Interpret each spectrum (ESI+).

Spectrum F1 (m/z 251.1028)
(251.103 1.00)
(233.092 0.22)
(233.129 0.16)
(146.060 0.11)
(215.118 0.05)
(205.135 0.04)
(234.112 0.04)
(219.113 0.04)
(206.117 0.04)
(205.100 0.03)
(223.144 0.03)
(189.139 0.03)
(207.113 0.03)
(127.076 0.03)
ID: Composition C12H15N2O4+; not identified further. Retention 2.2 min.

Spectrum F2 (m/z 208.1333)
(208.133 1.00) precursor
(190.086 0.17)
(131.049 0.13) C9H7O+ (loss of C3H11NO)
(190.122 0.08) C12H16NO+ (loss of H2O)
(164.071 0.08) C9H10NO2+ (loss of C3H8)
(162.091 0.07) C10H12NO+ (loss of C2H6O)
(149.060 0.06) C9H9O2+ (loss of C3H9N)
(180.102 0.05) C10H14NO2+ (loss of C2H4)
(103.054 0.05) C8H7+
(107.049 0.04) C7H7O+
(148.075 0.04) C9H10NO+ (loss of C3H8O)
(191.082 0.03)
(99.044 0.03) C5H7O2+
(190.050 0.03)
ID: Composition C12H18NO2+; not identified further. Estimated probability 0.99. Retention 2.1 min.

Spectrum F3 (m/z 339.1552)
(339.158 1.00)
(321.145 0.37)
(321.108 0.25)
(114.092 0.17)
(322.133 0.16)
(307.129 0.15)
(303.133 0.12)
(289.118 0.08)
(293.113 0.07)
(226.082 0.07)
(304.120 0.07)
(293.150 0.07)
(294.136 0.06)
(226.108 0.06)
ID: Losses from the precursor: H2O to 321.145, CH4O to 307.129, 2 H2O to 303.133, C2H6O to 293.113. By mass alone: 114.092 C6H12NO+. Retention 2.6 min.

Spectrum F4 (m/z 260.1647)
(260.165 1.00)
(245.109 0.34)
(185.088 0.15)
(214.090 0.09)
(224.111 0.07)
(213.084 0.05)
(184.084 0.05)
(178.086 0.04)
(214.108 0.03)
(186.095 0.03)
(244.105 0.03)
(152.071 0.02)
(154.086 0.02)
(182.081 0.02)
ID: By mass alone: 154.086 C8H12NO2+, 152.071 C8H10NO2+. Retention 0.8 min.

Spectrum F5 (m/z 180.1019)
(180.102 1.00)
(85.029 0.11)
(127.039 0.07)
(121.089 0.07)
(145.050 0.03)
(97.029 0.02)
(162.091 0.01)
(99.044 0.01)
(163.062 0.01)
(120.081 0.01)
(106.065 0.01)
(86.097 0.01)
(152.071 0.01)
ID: Losses from the precursor: H2O to 162.091. By mass alone: 120.081 C8H10N+, 106.065 C7H8N+, 99.044 C5H7O2+, 97.029 C5H5O2+, 86.097 C5H12N+, 85.029 C4H5O2+. Retention 0.9 min.

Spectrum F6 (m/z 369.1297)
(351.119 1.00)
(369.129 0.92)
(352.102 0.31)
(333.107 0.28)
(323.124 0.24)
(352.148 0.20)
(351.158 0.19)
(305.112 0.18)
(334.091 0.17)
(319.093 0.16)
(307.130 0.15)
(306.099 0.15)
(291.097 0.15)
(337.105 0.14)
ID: Composition C16H21N2O8+; not identified further. Retention 2.1 min.

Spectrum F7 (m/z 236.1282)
(236.128 1.00) precursor
(204.087 0.07)
(218.119 0.06) C13H16NO2+ (loss of H2O)
(111.044 0.05) C6H7O2+
(126.055 0.04) C6H8NO2+
(168.066 0.04) C8H10NO3+ (loss of C5H8)
(186.076 0.04)
(201.076 0.04)
(176.106 0.04) C11H14NO+ (loss of C2H4O2)
(83.049 0.03) C5H7O+
(128.071 0.03) C6H10NO2+
(138.055 0.03) C7H8NO2+ (loss of C6H10O)
(218.081 0.02)
(84.045 0.02) C4H6NO+
ID: Composition C13H18NO3+; not identified further. Estimated probability 1.00. Retention 1.1 min.

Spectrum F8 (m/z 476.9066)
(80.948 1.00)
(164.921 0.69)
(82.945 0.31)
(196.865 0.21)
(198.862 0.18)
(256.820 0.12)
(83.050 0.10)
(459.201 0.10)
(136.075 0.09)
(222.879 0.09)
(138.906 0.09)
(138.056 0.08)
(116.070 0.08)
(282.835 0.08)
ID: Reads as inorganic or metal-containing ion. Estimated probability 0.80. Retention 0.6 min.

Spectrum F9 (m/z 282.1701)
(282.170 1.00) precursor
(264.124 0.05)
(111.044 0.04) C6H7O2+
(265.117 0.04)
(264.087 0.03)
(97.029 0.03) C5H5O2+
(222.149 0.03) C13H20NO2+ (loss of C2H4O2)
(229.071 0.03)
(264.160 0.03) C15H22NO3+ (loss of H2O)
(127.039 0.03) C6H7O3+
(236.129 0.03) C13H18NO3+ (loss of C2H6O)
(215.055 0.03)
(83.049 0.03) C5H7O+
(208.133 0.02) C12H18NO2+ (loss of C3H6O2)
ID: Composition C15H24NO4+; not identified further. This scan alone may not settle the call. Estimated probability 0.98. Retention 0.7 min.

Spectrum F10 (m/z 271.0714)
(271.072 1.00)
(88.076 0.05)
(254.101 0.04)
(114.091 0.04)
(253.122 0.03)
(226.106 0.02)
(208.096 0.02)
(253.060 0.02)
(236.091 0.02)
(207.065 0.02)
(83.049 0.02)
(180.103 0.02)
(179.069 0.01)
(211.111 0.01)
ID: Losses from the precursor: H2O to 253.060. By mass alone: 88.076 C4H10NO+, 83.049 C5H7O+. Retention 2.6 min.

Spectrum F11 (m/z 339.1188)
(339.119 1.00) precursor
(321.108 0.72) C15H17N2O6+ (loss of H2O)
(321.145 0.43)
(322.136 0.33)
(293.113 0.25) C14H17N2O5+ (loss of CH2O2)
(303.096 0.20)
(275.102 0.19)
(322.093 0.18) C15H16NO7+ (loss of NH3)
(303.134 0.17)
(124.076 0.13) C7H10NO+
(279.135 0.12)
(304.082 0.10) C15H14NO6+ (loss of H2O + NH3)
(294.139 0.10)
(232.098 0.10) C13H14NO3+
ID: C15H19N2O7+; most likely C15H18N2O7 as [M+H]+. No structure assigned. Estimated probability 0.85. Retention 1.8 min.

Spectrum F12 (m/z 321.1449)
(321.145 1.00) precursor
(277.155 0.60) C15H21N2O3+ (loss of CO2)
(303.170 0.24)
(303.134 0.17) C16H19N2O4+ (loss of H2O)
(105.070 0.17) C8H9+
(187.112 0.10) C13H15O+
(179.094 0.10) C10H13NO2+•
(159.117 0.09) C12H15+
(303.097 0.09)
(145.101 0.08) C11H13+
(118.050 0.07) C4H8NO3+
(161.096 0.05) C11H13O+
(176.107 0.04) C11H14NO+
(275.139 0.04) C15H19N2O3+ (loss of CH2O2)
ID: Best ion formula, uncertain: C16H21N2O5+. Estimated probability 0.72. Retention 2.0 min.

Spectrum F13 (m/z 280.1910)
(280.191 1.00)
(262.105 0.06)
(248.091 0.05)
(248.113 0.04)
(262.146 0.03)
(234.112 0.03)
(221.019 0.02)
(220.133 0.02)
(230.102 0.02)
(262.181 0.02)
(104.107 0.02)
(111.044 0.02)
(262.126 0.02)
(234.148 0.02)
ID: Best ion formula, uncertain: C16H26NO3+. The call may need more than this one scan. Retention 0.8 min.

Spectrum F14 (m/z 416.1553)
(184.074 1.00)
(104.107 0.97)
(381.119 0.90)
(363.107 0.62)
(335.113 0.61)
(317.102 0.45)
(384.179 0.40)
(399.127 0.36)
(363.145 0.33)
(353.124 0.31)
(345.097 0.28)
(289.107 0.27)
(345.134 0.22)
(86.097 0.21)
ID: Losses from the precursor: H2O + NH3 to 381.119. Ranked ion formulas (unconfirmed): C18H26NO10+ 0.89. Assuming C18H26NO10+: assigned ions: 381.119 C18H21O9+, 363.107 C18H19O8+, 353.124 C17H21O8+, 345.097 C18H17O7+, 335.113 C17H19O7+, 317.102 C17H17O6+, 289.107 C16H17O5+. Retention 3.0 min.

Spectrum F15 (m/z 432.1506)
(379.102 1.00)
(397.112 0.86)
(351.108 0.68) C17H19O8+ (loss of CH7NO3)
(114.092 0.67)
(333.097 0.62) C17H17O7+ (loss of CH9NO4)
(361.092 0.43) C18H17O8+ (loss of H9NO3)
(369.119 0.36) C17H21O9+ (loss of CH5NO2)
(305.103 0.35) C16H17O6+
(361.129 0.34)
(287.092 0.31) C16H15O5+
(315.086 0.27) C17H15O6+
(379.141 0.26)
(415.122 0.26)
(315.123 0.25)
ID: Composition C18H26NO11+; not identified further. Estimated probability 0.95. Retention 2.5 min.

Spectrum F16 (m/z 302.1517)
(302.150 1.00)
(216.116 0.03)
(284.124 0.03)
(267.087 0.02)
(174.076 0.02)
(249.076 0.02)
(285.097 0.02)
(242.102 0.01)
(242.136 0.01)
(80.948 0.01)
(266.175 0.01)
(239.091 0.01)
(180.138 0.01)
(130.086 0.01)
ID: Losses from the precursor: HCl to 266.175. By mass alone: 130.086 C6H12NO2+. Retention 0.8 min.

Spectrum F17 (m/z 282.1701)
(282.170 1.00) precursor
(111.044 0.07) C6H7O2+
(197.081 0.06) C10H13O4+ (loss of C5H11N)
(215.055 0.05)
(265.118 0.05)
(264.121 0.05)
(83.049 0.04) C5H7O+
(229.070 0.04)
(264.084 0.04)
(197.045 0.03)
(127.039 0.03) C6H7O3+
(237.123 0.03)
(97.028 0.03) C5H5O2+
(215.090 0.03)
ID: Best ion formula, uncertain: C15H24NO4+. Estimated probability 0.52. Retention 1.4 min.

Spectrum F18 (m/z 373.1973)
(373.198 1.00) precursor
(285.145 0.38) C13H21N2O5+ (loss of C4H8O2)
(358.174 0.13) C16H26N2O7+•
(114.092 0.04) C6H12NO+
(299.160 0.04) C14H23N2O5+ (loss of C3H6O2)
(338.128 0.03)
(356.138 0.03)
(244.106 0.03)
(338.091 0.03)
(298.154 0.02)
(86.097 0.02) C5H12N+
(356.094 0.02)
(320.120 0.02)
(327.157 0.02)
ID: C17H29N2O7+; most likely C17H28N2O7 as [M+H]+. No structure assigned. Class: Carboxylic acids and derivatives. Estimated probability 0.90. Retention 2.6 min.

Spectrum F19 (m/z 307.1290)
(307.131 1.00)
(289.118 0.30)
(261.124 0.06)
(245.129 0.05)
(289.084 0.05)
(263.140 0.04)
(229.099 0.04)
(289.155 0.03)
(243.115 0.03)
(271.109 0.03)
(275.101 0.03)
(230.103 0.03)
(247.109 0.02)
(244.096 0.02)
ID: Losses from the precursor: H2O to 289.118, CO2 to 263.140, CH2O2 to 261.124. Ranked ion formulas (unconfirmed): C15H19N2O5+ 0.98. If right, neutral C15H18N2O5, [M+H]+. Assuming C15H19N2O5+: assigned ions: 289.118 C15H17N2O4+, 271.109 C15H15N2O3+, 263.140 C14H19N2O3+, 261.124 C14H17N2O3+, 247.109 C13H15N2O3+, 245.129 C14H17N2O2+, 230.103 C10H16NO5+. Retention 1.9 min.

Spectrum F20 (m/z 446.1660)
(393.117 1.00)
(411.131 0.89)
(347.113 0.82) C18H19O7+ (loss of CH9NO4)
(365.123 0.75) C18H21O8+ (loss of CH7NO3)
(375.108 0.54) C19H19O8+ (loss of H9NO3)
(301.107 0.39) C17H17O5+
(329.102 0.36) C18H17O6+
(319.118 0.35) C17H19O6+
(383.136 0.33)
(411.087 0.32)
(365.086 0.31)
(273.113 0.30) C16H17O4+
(305.103 0.29) C16H17O6+
(429.140 0.29) C19H25O11+ (loss of NH3)
ID: C19H28NO11+; most likely C19H24O11 as [M+NH4]+. No structure assigned. Estimated probability 0.98. Retention 3.0 min.

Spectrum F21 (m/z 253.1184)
(253.119 1.00) precursor
(235.108 0.28) C12H15N2O3+ (loss of H2O)
(207.114 0.09)
(236.090 0.06)
(235.074 0.06)
(194.081 0.06) C10H12NO3+ (loss of C2H5NO)
(197.117 0.05) C11H17O3+ (loss of CN2O)
(221.095 0.05)
(235.142 0.05)
(208.097 0.04) C11H14NO3+ (loss of CH3NO)
(217.098 0.04) C12H13N2O2+ (loss of 2 H2O)
(193.098 0.04) C10H13N2O2+ (loss of C2H4O2)
(190.086 0.03) C11H12NO2+ (loss of CH5NO2)
(97.029 0.03) C5H5O2+
ID: C12H17N2O4+; most likely C12H16N2O4 as [M+H]+. No structure assigned. Estimated probability 0.81. Retention 1.5 min.

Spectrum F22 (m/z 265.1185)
(265.119 1.00) precursor
(247.108 0.36) C13H15N2O3+ (loss of H2O)
(247.144 0.25)
(152.071 0.14) C8H10NO2+
(229.098 0.11) C13H13N2O2+ (loss of 2 H2O)
(219.114 0.09)
(203.118 0.06) C12H15N2O+ (loss of CH2O3)
(248.092 0.06) C13H14NO4+ (loss of NH3)
(114.092 0.06) C6H12NO+
(220.096 0.04)
(233.094 0.04)
(237.124 0.04) C12H17N2O3+ (loss of CO)
(221.129 0.04) C12H17N2O2+ (loss of CO2)
(205.099 0.04)
ID: Best ion formula, uncertain: C13H17N2O4+. This scan alone may not settle the call. Estimated probability 0.74. Retention 2.5 min.

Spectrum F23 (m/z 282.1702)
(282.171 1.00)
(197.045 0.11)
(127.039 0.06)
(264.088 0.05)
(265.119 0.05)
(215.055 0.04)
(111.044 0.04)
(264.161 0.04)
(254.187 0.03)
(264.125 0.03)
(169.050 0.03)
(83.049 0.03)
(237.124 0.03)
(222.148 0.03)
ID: Composition C15H24NO4+; not identified further. This scan alone may not settle the call. Retention 2.3 min.

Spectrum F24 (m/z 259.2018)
(259.202 1.00) precursor
(100.112 0.91) C6H14N+
(167.070 0.69)
(139.076 0.24) C8H11O2+
(114.091 0.23) C6H12NO+
(125.060 0.22) C7H9O2+
(121.065 0.21) C8H9O+
(209.165 0.21) C12H21N2O+ (loss of CH6O2)
(107.049 0.19) C7H7O+
(123.044 0.19) C7H7O2+
(93.070 0.17) C7H9+
(241.105 0.15)
(149.060 0.15)
(111.044 0.14) C6H7O2+
ID: Best ion formula, uncertain: C13H27N2O3+. Estimated probability 0.54. Retention 3.0 min.

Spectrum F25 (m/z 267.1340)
(267.135 1.00) precursor
(249.124 0.22) C13H17N2O3+ (loss of H2O)
(249.088 0.09)
(250.106 0.08)
(235.108 0.07) C12H15N2O3+ (loss of CH4O)
(221.130 0.06)
(231.115 0.06)
(138.091 0.05) C8H12NO+
(222.112 0.04) C12H16NO3+ (loss of CH3NO)
(207.114 0.04)
(208.097 0.04) C11H14NO3+ (loss of C2H5NO)
(232.097 0.03) C13H14NO3+ (loss of H2O + NH3)
(204.102 0.03) C12H14NO2+ (loss of CH5NO2)
(221.093 0.03) C11H13N2O3+ (loss of C2H6O)
ID: C13H19N2O4+; most likely C13H18N2O4 as [M+H]+. No structure assigned. Estimated probability 0.74. Retention 2.0 min.

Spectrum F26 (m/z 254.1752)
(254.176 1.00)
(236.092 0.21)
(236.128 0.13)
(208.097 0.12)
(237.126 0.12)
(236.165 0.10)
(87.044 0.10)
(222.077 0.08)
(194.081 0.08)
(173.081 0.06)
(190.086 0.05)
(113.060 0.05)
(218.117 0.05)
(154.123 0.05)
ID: Composition C14H24NO3+; not identified further. This scan alone may not settle the call. Retention 3.0 min.

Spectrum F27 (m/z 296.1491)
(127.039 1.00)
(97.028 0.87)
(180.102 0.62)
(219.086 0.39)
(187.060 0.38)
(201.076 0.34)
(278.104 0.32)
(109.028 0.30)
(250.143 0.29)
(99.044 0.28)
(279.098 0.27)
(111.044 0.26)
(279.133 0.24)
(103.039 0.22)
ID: Losses from the precursor: CH2O2 to 250.143. Ranked ion formulas (unconfirmed): C15H22NO5+ 0.88. If right, neutral C15H21NO5, [M+H]+. Assuming C15H22NO5+: assigned ions: 250.143 C14H20NO3+, 201.076 C9H13O5+, 187.060 C8H11O5+, 180.102 C10H14NO2+, 127.039 C6H7O3+, 111.044 C6H7O2+, 109.028 C6H5O2+, 103.039 C4H7O3+, 99.044 C5H7O2+, 97.028 C5H5O2+. Retention 1.1 min.

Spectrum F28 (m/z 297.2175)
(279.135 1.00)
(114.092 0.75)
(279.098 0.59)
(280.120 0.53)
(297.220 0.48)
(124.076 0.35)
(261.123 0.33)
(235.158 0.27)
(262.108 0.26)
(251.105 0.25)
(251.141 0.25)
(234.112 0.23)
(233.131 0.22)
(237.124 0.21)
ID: By mass alone: 124.076 C7H10NO+, 114.092 C6H12NO+. Retention 2.2 min.

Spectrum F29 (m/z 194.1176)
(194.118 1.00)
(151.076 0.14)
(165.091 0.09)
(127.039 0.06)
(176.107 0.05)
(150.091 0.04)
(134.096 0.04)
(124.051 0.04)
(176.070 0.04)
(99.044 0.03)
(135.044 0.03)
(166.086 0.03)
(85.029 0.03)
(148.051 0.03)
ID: Losses from the precursor: H2O to 176.107, C2H4 to 166.086, C3H9N to 135.044, C2H4O2 to 134.096. By mass alone: 165.091 C10H13O2+, 151.076 C9H11O2+, 150.091 C9H12NO+, 134.096 C9H12N+, 124.051 C5H6N3O+, 99.044 C5H7O2+, 85.029 C4H5O2+. Retention 1.1 min.

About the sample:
Source given for the study: Ocean Environmental Samples
Mass spectrometer: Q Exactive
Method: Q Exactive
Setting: ocean, CCE P2107 cruise
Data set: 220420 CCEP2107JA EnvMetabOrbi
